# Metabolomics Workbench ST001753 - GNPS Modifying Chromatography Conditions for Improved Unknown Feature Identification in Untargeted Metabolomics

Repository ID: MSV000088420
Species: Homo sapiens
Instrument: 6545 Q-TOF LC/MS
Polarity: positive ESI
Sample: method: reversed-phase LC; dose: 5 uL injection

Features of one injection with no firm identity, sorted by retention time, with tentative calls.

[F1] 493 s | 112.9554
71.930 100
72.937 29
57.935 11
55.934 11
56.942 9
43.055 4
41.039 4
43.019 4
Likely inorganic or metal-containing ion.

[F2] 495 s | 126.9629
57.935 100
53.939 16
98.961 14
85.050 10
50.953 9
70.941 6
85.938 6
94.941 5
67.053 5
Likely inorganic or metal-containing ion.

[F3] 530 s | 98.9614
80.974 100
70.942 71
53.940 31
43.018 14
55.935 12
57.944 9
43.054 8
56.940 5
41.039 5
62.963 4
Likely inorganic or metal-containing ion.

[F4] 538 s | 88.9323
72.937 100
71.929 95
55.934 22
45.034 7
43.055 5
Likely inorganic or metal-containing ion.

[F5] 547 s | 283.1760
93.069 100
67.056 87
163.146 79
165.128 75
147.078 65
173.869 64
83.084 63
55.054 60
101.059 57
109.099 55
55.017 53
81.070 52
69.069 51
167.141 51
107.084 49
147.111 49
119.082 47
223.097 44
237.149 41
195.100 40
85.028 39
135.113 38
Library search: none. No confident formula. Small ions: 93.069 C7H9+, 81.070 C6H9+, 69.069 C5H9+, 55.054 C4H7+, 55.017 C3H3O+.

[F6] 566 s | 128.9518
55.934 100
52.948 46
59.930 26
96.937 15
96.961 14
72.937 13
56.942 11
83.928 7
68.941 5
Likely inorganic or metal-containing ion.

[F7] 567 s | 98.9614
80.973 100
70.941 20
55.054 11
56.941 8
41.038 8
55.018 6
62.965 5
Likely inorganic or metal-containing ion.

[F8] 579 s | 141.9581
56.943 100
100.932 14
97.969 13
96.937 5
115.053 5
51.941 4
Likely inorganic or metal-containing ion.

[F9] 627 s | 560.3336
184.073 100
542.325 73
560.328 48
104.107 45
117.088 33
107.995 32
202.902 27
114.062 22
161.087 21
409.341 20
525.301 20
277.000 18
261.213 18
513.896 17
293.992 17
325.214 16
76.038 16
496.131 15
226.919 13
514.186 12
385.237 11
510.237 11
Ion formula probably C28H51NO8P+.

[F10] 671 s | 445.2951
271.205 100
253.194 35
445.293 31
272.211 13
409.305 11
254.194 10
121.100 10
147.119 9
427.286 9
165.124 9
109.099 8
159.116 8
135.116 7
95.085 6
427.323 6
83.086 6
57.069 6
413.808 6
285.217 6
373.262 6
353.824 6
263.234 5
Ion formula probably C27H41O5+.
Structure candidates for C27H40O5 [M+H]+, most likely first: CC12CCC3C(CC=C4CC(OC(=O)CCCCCCC(=O)O)CCC43C)C1CCC2=O: 0.19; none of these: 0.81
Peak formulas, by exact mass: m/z 57.069 C4H9+; m/z 83.086 C6H11+; m/z 95.085 C7H11+; m/z 121.100 C9H13+; m/z 135.116 C10H15+; m/z 159.116 C12H15+; m/z 253.194 C19H25+; m/z 271.205 C19H27O+; m/z 445.293 C27H41O5+ precursor

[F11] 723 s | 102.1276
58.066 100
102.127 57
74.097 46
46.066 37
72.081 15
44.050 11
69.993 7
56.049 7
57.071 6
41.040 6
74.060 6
[M+H]+ of C6H15N; a weak lead is Triethylamine, CCN(CC)CC or something close to it. Likely class: Organonitrogen compounds.
Structure candidates for C6H15N [M+H]+, most likely first: Triethylamine, CCN(CC)CC: 0.47; none of these: 0.53
Peak formulas, by exact mass: m/z 44.050 C2H6N+; m/z 46.066 C2H8N+; m/z 58.066 C3H8N+; m/z 72.081 C4H10N+; m/z 74.097 C4H12N+; m/z 102.127 C6H16N+ precursor

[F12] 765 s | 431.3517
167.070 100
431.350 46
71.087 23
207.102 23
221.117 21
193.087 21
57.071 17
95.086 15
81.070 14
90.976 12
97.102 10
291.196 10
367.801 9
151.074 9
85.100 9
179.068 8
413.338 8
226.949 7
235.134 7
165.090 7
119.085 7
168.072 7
Ion formula C28H47O3+; adduct and structure open. This scan alone may not settle the call.
Peak formulas, by exact mass: m/z 57.071 C4H9+; m/z 81.070 C6H9+; m/z 85.100 C6H13+; m/z 97.102 C7H13+; m/z 119.085 C9H11+; m/z 151.074 C9H11O2+; m/z 165.090 C10H13O2+; m/z 167.070 C9H11O3+; m/z 207.102 C12H15O3+; m/z 221.117 C13H17O3+; m/z 431.350 C28H47O3+ precursor

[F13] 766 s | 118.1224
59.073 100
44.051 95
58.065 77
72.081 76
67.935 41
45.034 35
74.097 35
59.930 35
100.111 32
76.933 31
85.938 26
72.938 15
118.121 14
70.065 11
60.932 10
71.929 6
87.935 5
Tentatively N,N-Diethylethanolamine, CCN(CC)CCO (C6H15NO, [M+H]+). This spectrum alone may not be enough to confirm it.
Structure candidates for C6H15NO [M+H]+, most likely first: N,N-Diethylethanolamine, CCN(CC)CCO: 0.55; none of these: 0.45
Peak formulas, by exact mass: m/z 45.034 C2H5O+; m/z 58.065 C3H8N+; m/z 70.065 C4H8N+; m/z 72.081 C4H10N+; m/z 74.097 C4H12N+; m/z 100.111 C6H14N+; m/z 118.121 C6H16NO+ precursor

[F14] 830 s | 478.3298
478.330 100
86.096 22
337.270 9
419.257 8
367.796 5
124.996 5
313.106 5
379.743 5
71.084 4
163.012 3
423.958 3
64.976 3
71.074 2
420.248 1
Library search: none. No confident formula. Precursor loses C3H9N to 419.257. Small ions: 86.096 C5H12N+. Often a marker: 86.096 (leucine or isoleucine immonium); isomers are possible.

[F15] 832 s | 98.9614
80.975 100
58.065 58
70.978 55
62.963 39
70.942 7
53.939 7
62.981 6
Likely inorganic or metal-containing ion.

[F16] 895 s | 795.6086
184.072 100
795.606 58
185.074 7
Probably PC O-38:5, C46H84NO7P, as [M+H]+. The selected precursor is its M+1 isotope peak.

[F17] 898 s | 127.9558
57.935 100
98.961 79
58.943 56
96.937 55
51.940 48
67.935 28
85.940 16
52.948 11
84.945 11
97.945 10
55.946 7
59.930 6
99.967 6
Likely inorganic or metal-containing ion.

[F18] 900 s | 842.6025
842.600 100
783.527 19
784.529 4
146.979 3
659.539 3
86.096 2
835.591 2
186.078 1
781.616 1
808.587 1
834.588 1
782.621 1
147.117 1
Probably PC O-40:6, C48H86NO7P, as [M+Na]+.
Peak formulas, by exact mass: m/z 86.096 C5H12N+; m/z 147.117 C11H15+; m/z 783.527 C45H77NaO7P+; m/z 842.600 C48H86NNaO7P+ precursor

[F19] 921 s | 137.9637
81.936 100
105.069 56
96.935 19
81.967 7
Likely inorganic or metal-containing ion.

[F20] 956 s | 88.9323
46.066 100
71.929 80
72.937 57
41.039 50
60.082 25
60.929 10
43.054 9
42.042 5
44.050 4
Probably not a sample metabolite as such: iron adduct ion, FeHO2+.

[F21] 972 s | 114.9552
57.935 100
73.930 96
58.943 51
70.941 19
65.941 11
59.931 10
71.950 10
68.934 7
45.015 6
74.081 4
Likely inorganic or metal-containing ion.

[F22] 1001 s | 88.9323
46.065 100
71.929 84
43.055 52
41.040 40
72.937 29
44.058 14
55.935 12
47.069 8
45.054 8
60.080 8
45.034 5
Probably not a sample metabolite as such: iron adduct ion, FeHO2+.
